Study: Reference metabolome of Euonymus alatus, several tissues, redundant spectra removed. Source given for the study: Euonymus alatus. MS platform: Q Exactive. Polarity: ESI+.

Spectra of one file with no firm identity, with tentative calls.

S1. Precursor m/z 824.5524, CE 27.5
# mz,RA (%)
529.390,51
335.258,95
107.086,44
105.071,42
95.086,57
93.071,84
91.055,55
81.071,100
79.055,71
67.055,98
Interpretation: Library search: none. Formula: undetermined. By mass alone: 107.086 C8H11+, 105.071 C8H9+, 95.086 C7H11+, 93.071 C7H9+, 91.055 C7H7+, 81.071 C6H9+, 79.055 C6H7+. Possible markers: 91.055 (benzyl or tropylium).

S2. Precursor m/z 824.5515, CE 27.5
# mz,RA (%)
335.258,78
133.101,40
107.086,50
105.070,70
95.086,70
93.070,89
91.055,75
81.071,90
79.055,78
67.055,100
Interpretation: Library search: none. Formula: undetermined. By mass alone: 133.101 C10H13+, 107.086 C8H11+, 105.070 C8H9+, 95.086 C7H11+, 93.070 C7H9+, 91.055 C7H7+, 81.071 C6H9+, 79.055 C6H7+. Possible markers: 91.055 (benzyl or tropylium).

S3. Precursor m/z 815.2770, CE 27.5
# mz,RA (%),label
351.123,35,C21H19O5+
339.123,100,C20H19O5+
307.097,43,C19H15O4+
251.107,13,C17H15O2+
167.071,33,C9H11O3+
153.055,79,C8H9O3+
125.060,16,C7H9O2+
111.045,13,C6H7O2+
110.037,14,C6H6O2+•
65.040,15,C5H5+
Interpretation: Tentative composition C40H47O18+. Estimated probability 0.59.

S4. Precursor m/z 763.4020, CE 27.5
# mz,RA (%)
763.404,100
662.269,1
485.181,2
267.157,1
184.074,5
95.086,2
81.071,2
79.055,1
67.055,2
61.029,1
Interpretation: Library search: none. Formula: undetermined. By mass alone: 95.086 C7H11+, 81.071 C6H9+, 79.055 C6H7+, 67.055 C5H7+, 61.029 C2H5O2+.

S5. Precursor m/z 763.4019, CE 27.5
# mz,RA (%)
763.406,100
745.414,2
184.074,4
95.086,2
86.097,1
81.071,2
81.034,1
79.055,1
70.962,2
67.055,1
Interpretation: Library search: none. Formula: undetermined. By mass alone: 95.086 C7H11+, 86.097 C5H12N+, 81.071 C6H9+, 81.034 C5H5O+, 79.055 C6H7+, 67.055 C5H7+.

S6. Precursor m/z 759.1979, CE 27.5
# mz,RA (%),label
465.103,16,C21H21O12+
303.050,100,C15H11O7+
288.058,4,
287.055,4,C15H11O6+
257.044,3,
229.050,4,
153.018,3,
97.029,4,
85.029,5,C4H5O2+
73.029,4,C3H5O2+
Interpretation: Tentatively O=c1c(OC2OC(CO)C(O)C(O)C2OC2OCC(O)C(O)C2O)c(-c2ccc(O)c(O)c2)oc2cc(OC3OC(CO)C(O)C(O)C3O)cc(O)c12 or a related isomer (C32H38O21, [M+H]+). Estimated probability 0.53.
Structure candidates for C32H38O21 [M+H]+, most likely first: O=c1c(OC2OC(CO)C(O)C(O)C2OC2OCC(O)C(OC3OC(CO)C(O)C(O)C3O)C2O)c(-c2ccc(O)c(O)c2)oc2cc(O)cc(O)c12 (0.07) | O=c1c(OC2OC(CO)C(O)C(O)C2OC2OCC(O)C(O)C2O)c(-c2ccc(O)c(O)c2)oc2cc(OC3OC(CO)C(O)C(O)C3O)cc(O)c12 (0.04) | not listed (0.89)

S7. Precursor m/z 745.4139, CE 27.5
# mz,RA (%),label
745.414,100,precursor
519.293,5,C27H44NaO8+
467.189,9,C21H32NaO10+
249.110,8,C12H18NaO4+
163.112,4,C11H15O+
95.086,5,C7H11+
93.070,5,C7H9+
81.071,5,C6H9+
79.055,5,C6H7+
67.055,5,C5H7+
Interpretation: C39H62NaO12+; most likely C39H62O12 as [M+Na]+. No structure assigned. Estimated probability 0.78.

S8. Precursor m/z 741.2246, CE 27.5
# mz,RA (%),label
595.167,7,C27H31O15+
449.109,30,C21H21O11+
433.113,2,
287.055,100,C15H11O6+
129.055,5,C6H9O3+
85.029,21,C4H5O2+
71.050,19,C4H7O+
57.035,3,
Interpretation: Tentatively CC1OC(Oc2c(-c3ccc(O)cc3)oc3cc(OC4OC(CO)C(O)C(O)C4OC4OC(C)C(O)C(O)C4O)cc(O)c3c2=O)C(O)C(O)C1O or a related isomer (C33H40O19, [M+H]+). Estimated probability 0.53.
Structure candidates for C33H40O19 [M+H]+, most likely first: Kaempferol-3-Glucoside-2''-Rhamnoside-7-Rhamnoside, CC1OC(Oc2cc(O)c3c(=O)c(OC4OC(CO)C(O)C(O)C4OC4OC(C)C(O)C(O)C4O)c(-c4ccc(O)cc4)oc3c2)C(O)C(O)C1O (0.16) | CC1OC(Oc2cc(O)c3c(=O)c(OC4OC(C)C(O)C(O)C4OC4OC(CO)C(O)C(O)C4O)c(-c4ccc(O)cc4)oc3c2)C(O)C(O)C1O (0.10) | CC1OC(Oc2c(-c3ccc(O)cc3)oc3cc(OC4OC(CO)C(O)C(O)C4OC4OC(C)C(O)C(O)C4O)cc(O)c3c2=O)C(O)C(O)C1O (0.09) | CC1OC(Oc2cc(O)c3c(=O)c(OC4OC(C)C(OC5OC(CO)C(O)C(O)C5O)C(O)C4O)c(-c4ccc(O)cc4)oc3c2)C(O)C(O)C1O (0.08) | not listed (0.57)

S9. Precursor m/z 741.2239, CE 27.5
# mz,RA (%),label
433.113,13,C21H21O10+
287.055,100,C15H11O6+
129.055,3,
85.029,10,C4H5O2+
71.050,8,C4H7O+
Interpretation: Tentatively CC1OC(Oc2c(-c3ccc(O)cc3)oc3cc(OC4OC(CO)C(O)C(O)C4OC4OC(C)C(O)C(O)C4O)cc(O)c3c2=O)C(O)C(O)C1O or a related isomer (C33H40O19, [M+H]+). Estimated probability 0.53.
Structure candidates for C33H40O19 [M+H]+, most likely first: Kaempferol-3-Glucoside-2''-Rhamnoside-7-Rhamnoside, CC1OC(Oc2cc(O)c3c(=O)c(OC4OC(CO)C(O)C(O)C4OC4OC(C)C(O)C(O)C4O)c(-c4ccc(O)cc4)oc3c2)C(O)C(O)C1O (0.16) | CC1OC(Oc2cc(O)c3c(=O)c(OC4OC(C)C(O)C(O)C4OC4OC(CO)C(O)C(O)C4O)c(-c4ccc(O)cc4)oc3c2)C(O)C(O)C1O (0.10) | CC1OC(Oc2c(-c3ccc(O)cc3)oc3cc(OC4OC(CO)C(O)C(O)C4OC4OC(C)C(O)C(O)C4O)cc(O)c3c2=O)C(O)C(O)C1O (0.09) | CC1OC(Oc2cc(O)c3c(=O)c(OC4OC(C)C(OC5OC(CO)C(O)C(O)C5O)C(O)C4O)c(-c4ccc(O)cc4)oc3c2)C(O)C(O)C1O (0.08) | not listed (0.57)

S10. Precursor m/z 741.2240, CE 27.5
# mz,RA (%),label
433.113,14,C21H21O10+
288.058,2,
287.055,100,C15H11O6+
129.055,2,
85.029,10,C4H5O2+
71.050,8,C4H7O+
Interpretation: Tentatively CC1OC(Oc2c(-c3ccc(O)cc3)oc3cc(OC4OC(CO)C(O)C(O)C4OC4OC(C)C(O)C(O)C4O)cc(O)c3c2=O)C(O)C(O)C1O or a related isomer (C33H40O19, [M+H]+). Estimated probability 0.53.
Structure candidates for C33H40O19 [M+H]+, most likely first: Kaempferol-3-Glucoside-2''-Rhamnoside-7-Rhamnoside, CC1OC(Oc2cc(O)c3c(=O)c(OC4OC(CO)C(O)C(O)C4OC4OC(C)C(O)C(O)C4O)c(-c4ccc(O)cc4)oc3c2)C(O)C(O)C1O (0.16) | CC1OC(Oc2cc(O)c3c(=O)c(OC4OC(C)C(O)C(O)C4OC4OC(CO)C(O)C(O)C4O)c(-c4ccc(O)cc4)oc3c2)C(O)C(O)C1O (0.10) | CC1OC(Oc2c(-c3ccc(O)cc3)oc3cc(OC4OC(CO)C(O)C(O)C4OC4OC(C)C(O)C(O)C4O)cc(O)c3c2=O)C(O)C(O)C1O (0.09) | CC1OC(Oc2cc(O)c3c(=O)c(OC4OC(C)C(OC5OC(CO)C(O)C(O)C5O)C(O)C4O)c(-c4ccc(O)cc4)oc3c2)C(O)C(O)C1O (0.08) | not listed (0.57)

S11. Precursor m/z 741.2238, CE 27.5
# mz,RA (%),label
433.113,13,C21H21O10+
288.058,3,
287.055,100,C15H11O6+
129.055,3,
85.029,12,C4H5O2+
71.050,9,C4H7O+
Interpretation: Tentatively CC1OC(Oc2c(-c3ccc(O)cc3)oc3cc(OC4OC(CO)C(O)C(O)C4OC4OC(C)C(O)C(O)C4O)cc(O)c3c2=O)C(O)C(O)C1O or a related isomer (C33H40O19, [M+H]+). Likely class: Flavonoids. Estimated probability 0.53.
Structure candidates for C33H40O19 [M+H]+, most likely first: Kaempferol-3-Glucoside-2''-Rhamnoside-7-Rhamnoside, CC1OC(Oc2cc(O)c3c(=O)c(OC4OC(CO)C(O)C(O)C4OC4OC(C)C(O)C(O)C4O)c(-c4ccc(O)cc4)oc3c2)C(O)C(O)C1O (0.16) | CC1OC(Oc2cc(O)c3c(=O)c(OC4OC(C)C(O)C(O)C4OC4OC(CO)C(O)C(O)C4O)c(-c4ccc(O)cc4)oc3c2)C(O)C(O)C1O (0.10) | CC1OC(Oc2c(-c3ccc(O)cc3)oc3cc(OC4OC(CO)C(O)C(O)C4OC4OC(C)C(O)C(O)C4O)cc(O)c3c2=O)C(O)C(O)C1O (0.09) | CC1OC(Oc2cc(O)c3c(=O)c(OC4OC(C)C(OC5OC(CO)C(O)C(O)C5O)C(O)C4O)c(-c4ccc(O)cc4)oc3c2)C(O)C(O)C1O (0.08) | not listed (0.57)

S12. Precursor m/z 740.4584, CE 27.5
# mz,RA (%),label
543.369,73,C33H51O6+
335.258,100,C21H35O3+
283.154,49,C15H23O5+
227.128,53,C12H19O4+
163.112,43,C11H15O+
135.117,39,C10H15+
95.086,48,C7H11+
93.071,45,C7H9+
81.071,42,C6H9+
67.055,40,C5H7+
Interpretation: Tentative composition C39H66NO12+. Estimated probability 0.64.

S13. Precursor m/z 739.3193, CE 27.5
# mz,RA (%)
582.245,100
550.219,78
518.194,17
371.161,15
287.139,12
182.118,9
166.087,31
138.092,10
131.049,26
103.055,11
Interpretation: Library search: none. Formula: undetermined. By mass alone: 138.092 C8H12NO+, 103.055 C8H7+.

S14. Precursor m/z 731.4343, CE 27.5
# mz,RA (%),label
731.435,100,precursor
519.293,9,C27H44NaO8+
453.211,4,C21H34NaO9+
97.029,5,C5H5O2+
93.071,5,C7H9+
85.029,5,C4H5O2+
81.071,6,C6H9+
73.029,4,C3H5O2+
67.055,5,C5H7+
61.029,5,C2H5O2+
Interpretation: C39H64NaO11+; most likely C39H64O11 as [M+Na]+. No structure assigned. Estimated probability 0.81.

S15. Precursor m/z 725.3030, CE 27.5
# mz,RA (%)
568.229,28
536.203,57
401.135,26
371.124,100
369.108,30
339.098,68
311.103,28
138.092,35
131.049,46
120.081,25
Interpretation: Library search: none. Formula: undetermined. By mass alone: 138.092 C8H12NO+, 120.081 C8H10N+. Possible markers: 120.081 (phenylalanine immonium).

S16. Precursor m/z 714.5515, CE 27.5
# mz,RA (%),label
534.489,14,C34H64NO3+
516.478,27,C34H62NO2+
262.253,100,C18H32N+
94.066,18,C6H8N+
93.070,9,C7H9+
91.055,8,C7H7+
81.071,9,C6H9+
79.055,9,C6H7+
69.071,8,C5H9+
67.055,11,C5H7+
Interpretation: A weak lead: HexCer 34:2;O3, C40H75NO9, [M+H]+. Estimated probability 0.61.

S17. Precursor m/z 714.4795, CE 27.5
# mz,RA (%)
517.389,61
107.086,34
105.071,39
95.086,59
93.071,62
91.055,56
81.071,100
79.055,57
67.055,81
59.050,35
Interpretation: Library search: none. Formula: undetermined. By mass alone: 107.086 C8H11+, 105.071 C8H9+, 95.086 C7H11+, 93.071 C7H9+, 91.055 C7H7+, 81.071 C6H9+, 79.055 C6H7+, 59.050 C3H7O+. Possible markers: 91.055 (benzyl or tropylium).

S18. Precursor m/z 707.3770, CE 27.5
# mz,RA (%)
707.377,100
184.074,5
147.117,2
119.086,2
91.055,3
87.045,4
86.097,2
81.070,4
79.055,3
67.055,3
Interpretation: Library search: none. Formula: undetermined. By mass alone: 147.117 C11H15+, 119.086 C9H11+, 91.055 C7H7+, 87.045 C4H7O2+, 86.097 C5H12N+, 81.070 C6H9+, 79.055 C6H7+, 67.055 C5H7+. Possible markers: 91.055 (benzyl or tropylium).

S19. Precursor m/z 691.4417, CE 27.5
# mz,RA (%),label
529.391,56,C33H53O5+
335.258,40,C21H35O3+
107.086,33,C8H11+
95.086,52,C7H11+
93.071,77,C7H9+
91.055,37,C7H7+
81.071,100,C6H9+
81.034,47,C5H5O+
79.055,58,C6H7+
67.055,78,C5H7+
Interpretation: Tentative composition C39H63O10+. Estimated probability 0.56.

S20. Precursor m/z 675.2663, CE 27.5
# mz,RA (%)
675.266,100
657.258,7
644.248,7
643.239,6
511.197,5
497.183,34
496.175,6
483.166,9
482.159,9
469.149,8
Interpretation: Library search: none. Formula candidates: C35H39N4O10+ (score 0.32, explains 100%). Losses from the precursor: H2O to 657.258.

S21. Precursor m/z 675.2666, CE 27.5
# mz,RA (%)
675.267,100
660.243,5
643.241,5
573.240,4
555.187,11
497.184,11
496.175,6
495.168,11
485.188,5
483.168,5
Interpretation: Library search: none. Formula candidates: C35H39N4O10+ (score 0.12, explains 97%). Losses from the precursor: CH4O to 643.241.

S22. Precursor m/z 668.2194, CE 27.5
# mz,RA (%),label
271.045,26,C11H11O8+
197.096,31,C14H13O+
147.044,63,C9H7O2+
131.049,100,C9H7O+
119.050,37,C8H7O+
113.024,28,C5H5O3+
103.055,33,C8H7+
97.029,28,C5H5O2+
91.055,22,C7H7+
85.029,39,C4H5O2+
Interpretation: C30H38NO16+; most likely C30H34O16 as [M+NH4]+. No structure assigned. Estimated probability 0.82.

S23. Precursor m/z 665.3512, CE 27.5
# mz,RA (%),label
665.351,100,precursor
453.210,13,C21H34NaO9+
149.133,3,C11H17+
107.086,3,C8H11+
97.029,4,C5H5O2+
93.070,4,C7H9+
85.029,4,C4H5O2+
81.071,7,C6H9+
67.055,5,C5H7+
61.029,3,C2H5O2+
Interpretation: C33H54NaO12+; most likely C33H54O12 as [M+Na]+. No structure assigned. Estimated probability 0.77.

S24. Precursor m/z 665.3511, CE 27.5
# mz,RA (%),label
665.351,100,precursor
453.210,15,C21H34NaO9+
97.029,2,C5H5O2+
93.071,4,C7H9+
91.040,3,C3H7O3+
85.029,4,C4H5O2+
81.071,5,C6H9+
73.029,2,C3H5O2+
67.055,3,C5H7+
61.029,3,C2H5O2+
Interpretation: C33H54NaO12+; most likely C33H54O12 as [M+Na]+. No structure assigned. Estimated probability 0.78.

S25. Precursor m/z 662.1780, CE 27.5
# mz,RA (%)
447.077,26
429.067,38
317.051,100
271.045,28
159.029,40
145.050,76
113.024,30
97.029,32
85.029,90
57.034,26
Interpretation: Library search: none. Formula: undetermined. By mass alone: 113.024 C5H5O3+, 97.029 C5H5O2+, 85.029 C4H5O2+.

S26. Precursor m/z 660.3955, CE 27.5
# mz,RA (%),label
463.305,100,C27H43O6+
269.175,58,C15H25O4+
149.133,17,C11H17+
107.086,24,C8H11+
95.086,13,C7H11+
93.070,35,C7H9+
91.055,13,C7H7+
81.071,51,C6H9+
79.055,18,C6H7+
67.055,34,C5H7+
Interpretation: C33H58NO12+; most likely C33H54O12 as [M+NH4]+. No structure assigned. Estimated probability 0.81.

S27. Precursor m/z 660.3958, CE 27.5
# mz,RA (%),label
463.306,100,C27H43O6+
269.175,58,C15H25O4+
193.049,13,C10H9O4+
149.133,14,C11H17+
149.024,14,C8H5O3+
107.086,19,C8H11+
93.071,34,C7H9+
81.071,47,C6H9+
79.055,21,C6H7+
67.055,34,C5H7+
Interpretation: C33H58NO12+; most likely C33H54O12 as [M+NH4]+. No structure assigned. Estimated probability 0.79.

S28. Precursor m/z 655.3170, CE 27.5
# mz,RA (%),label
655.315,42,precursor
599.254,100,C29H45O9P2+ (C4H8 lost)
543.192,62,C25H37O9P2+
369.183,29,C19H30O5P+
313.120,51,C15H22O5P+
227.047,26,C10H12O4P+
181.026,79,C5H10O5P+
175.016,46,C6H8O4P+
83.050,99,C5H7O+
55.055,24,C4H7+
Interpretation: Tentative composition C33H53O9P2+. Estimated probability 0.66.
Structure candidates for C33H52O9P2 [M+H]+, most likely first: CC(C)(C)c1ccc(OP(=O)(O)OCC2(CO)COP(=O)(Oc3ccc(C(C)(C)C)cc3C(C)(C)C)OC2)c(C(C)(C)C)c1 (in silico) (0.13) | not listed (0.87)

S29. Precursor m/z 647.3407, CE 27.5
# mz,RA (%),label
647.340,100,precursor
485.288,2,C27H42NaO6+
429.261,2,C24H38NaO5+
243.084,1,C9H16NaO6+
105.070,1,C8H9+
105.034,1,C7H5O+
95.086,1,C7H11+
81.071,1,C6H9+
79.055,1,C6H7+
67.055,1,C5H7+
Interpretation: Tentative composition C33H52NaO11+. Estimated probability 0.74.

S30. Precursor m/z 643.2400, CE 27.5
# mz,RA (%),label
643.237,36,precursor
583.220,100,C32H31N4O7+ (C2H4O2 lost)
555.225,19,C31H31N4O6+ (C3H4O3 lost)
496.171,19,C25H26N3O8+
481.149,13,
469.189,11,C27H25N4O4+
468.179,11,
467.173,21,
453.153,10,C23H23N3O7+•
441.194,24,
Interpretation: Tentative composition C34H35N4O9+. Estimated probability 0.81.
